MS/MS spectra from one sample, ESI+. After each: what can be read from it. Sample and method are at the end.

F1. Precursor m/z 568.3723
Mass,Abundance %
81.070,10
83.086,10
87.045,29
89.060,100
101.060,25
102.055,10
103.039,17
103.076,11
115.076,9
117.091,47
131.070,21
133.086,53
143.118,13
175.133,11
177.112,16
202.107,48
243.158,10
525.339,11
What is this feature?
By mass alone: 117.091 C6H13O2+, 115.076 C6H11O2+, 103.076 C5H11O2+, 103.039 C4H7O3+, 102.055 C4H8NO2+, 101.060 C5H9O2+, 89.060 C4H9O2+, 87.045 C4H7O2+, 83.086 C6H11+, 81.070 C6H9+. Commonly read as 89.060 (polyethylene glycol unit), though other structures fit. Formula: undetermined. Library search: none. Retention time: 239 s.

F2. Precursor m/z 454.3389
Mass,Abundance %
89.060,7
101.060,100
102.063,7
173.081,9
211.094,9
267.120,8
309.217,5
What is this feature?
By mass alone: 101.060 C5H9O2+, 89.060 C4H9O2+. Formula: undetermined. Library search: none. Retention time: 240 s.

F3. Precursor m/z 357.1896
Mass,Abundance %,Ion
81.070,10,C6H9+
83.050,6,C5H7O+
83.086,23,C6H11+
95.086,9,C7H11+
101.060,20,C5H9O2+
107.086,6,C8H11+
109.101,6,C8H13+
111.044,27,C6H7O2+
123.117,7,C9H15+
129.055,23,C6H9O3+
132.029,5,
143.118,6,
147.065,15,C6H11O4+
188.092,5,
211.132,7,
227.200,6,C14H27O2+
238.216,7,
256.227,100,
Which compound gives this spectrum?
Ion formula probably C18H29O7+. A better scan would help confirm this. Estimated probability 0.88. Retention time: 241 s.

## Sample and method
Listed for the study as a whole: Homo sapiens, environmental samples
Instrument: Orbitrap (Q-Exactive)
Study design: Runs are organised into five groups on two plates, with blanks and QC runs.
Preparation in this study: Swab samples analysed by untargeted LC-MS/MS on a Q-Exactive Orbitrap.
This injection: material: swab
